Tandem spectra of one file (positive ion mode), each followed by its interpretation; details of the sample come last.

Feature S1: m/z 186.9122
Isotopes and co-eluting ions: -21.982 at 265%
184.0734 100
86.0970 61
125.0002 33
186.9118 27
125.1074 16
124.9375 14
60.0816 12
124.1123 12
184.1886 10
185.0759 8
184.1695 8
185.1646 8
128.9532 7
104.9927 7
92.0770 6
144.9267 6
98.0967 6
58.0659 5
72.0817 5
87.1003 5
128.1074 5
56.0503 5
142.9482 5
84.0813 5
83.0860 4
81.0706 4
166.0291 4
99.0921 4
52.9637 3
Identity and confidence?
Formula: undetermined. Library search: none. Elutes at 822 s. Energy setting: 30.

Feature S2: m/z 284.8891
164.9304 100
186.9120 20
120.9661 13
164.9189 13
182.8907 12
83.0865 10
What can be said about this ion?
Reads as inorganic or metal-containing ion. (p = 0.80) The spectrum may be mixed. Elutes at 824 s. Energy setting: 30.

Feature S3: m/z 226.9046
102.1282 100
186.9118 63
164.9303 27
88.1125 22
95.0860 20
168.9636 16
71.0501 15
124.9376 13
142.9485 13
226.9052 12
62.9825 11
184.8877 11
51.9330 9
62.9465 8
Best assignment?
Reads as inorganic or metal-containing ion. A better scan would help confirm this. (p = 0.78) The spectrum may be mixed. Elutes at 826 s. Energy setting: 30.

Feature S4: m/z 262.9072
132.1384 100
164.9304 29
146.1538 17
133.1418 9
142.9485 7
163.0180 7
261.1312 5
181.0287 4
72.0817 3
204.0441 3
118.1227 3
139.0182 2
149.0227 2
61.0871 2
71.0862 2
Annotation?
Formula: undetermined. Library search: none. The spectrum may be mixed. Elutes at 824 s. Energy setting: 30.

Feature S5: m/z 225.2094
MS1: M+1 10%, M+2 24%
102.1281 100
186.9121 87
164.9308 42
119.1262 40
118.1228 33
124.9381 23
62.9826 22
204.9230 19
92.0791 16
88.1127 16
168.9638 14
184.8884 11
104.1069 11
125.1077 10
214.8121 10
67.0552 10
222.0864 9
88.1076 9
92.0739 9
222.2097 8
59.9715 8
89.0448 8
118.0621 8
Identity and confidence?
Low-mass fragments fit 125.1077 C7H13N2+, 102.1281 C6H16N+, 88.1127 C5H14N+. Formula: undetermined. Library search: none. Elutes at 824 s. Energy setting: 30.

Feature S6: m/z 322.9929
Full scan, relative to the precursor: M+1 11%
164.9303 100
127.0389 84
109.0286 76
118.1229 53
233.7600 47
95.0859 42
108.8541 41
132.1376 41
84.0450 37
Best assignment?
The ion is C6H13O11P2+. A better scan would help confirm this. Some main peaks are unassigned, so the spectrum may be mixed. Elutes at 822 s. Energy setting: 30.

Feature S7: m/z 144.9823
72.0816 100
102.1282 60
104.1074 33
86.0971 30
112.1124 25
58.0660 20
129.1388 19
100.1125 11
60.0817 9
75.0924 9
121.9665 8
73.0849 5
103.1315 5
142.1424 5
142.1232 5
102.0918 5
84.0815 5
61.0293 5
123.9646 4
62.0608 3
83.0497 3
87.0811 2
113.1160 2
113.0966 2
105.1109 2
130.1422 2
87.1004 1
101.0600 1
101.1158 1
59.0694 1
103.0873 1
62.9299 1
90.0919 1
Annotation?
Formula: undetermined. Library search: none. The spectrum may be mixed. Elutes at 822 s. Energy setting: 30.

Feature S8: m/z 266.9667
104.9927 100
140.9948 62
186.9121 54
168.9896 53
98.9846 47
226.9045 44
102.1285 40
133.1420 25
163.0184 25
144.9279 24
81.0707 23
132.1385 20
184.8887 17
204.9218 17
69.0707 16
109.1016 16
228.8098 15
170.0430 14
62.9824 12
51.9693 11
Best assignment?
The ion is C3H9O10P2+. Some main peaks are unassigned, so the spectrum may be mixed. The spectrum may be mixed. Elutes at 826 s. Energy setting: 30.

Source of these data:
Sample origin: Homo sapiens
Instrument: Thermo Q Exactive Orbitrap
Strain: THP1
Genotype: IFITM3 overexpression
Material: cultured cells
Sample metadata: chromatography: Reversed phase; ACQUITY UPLC HSS T3 (150 x 2.1mm,1.8um); group: THP1 Oe-IFITM3
Project: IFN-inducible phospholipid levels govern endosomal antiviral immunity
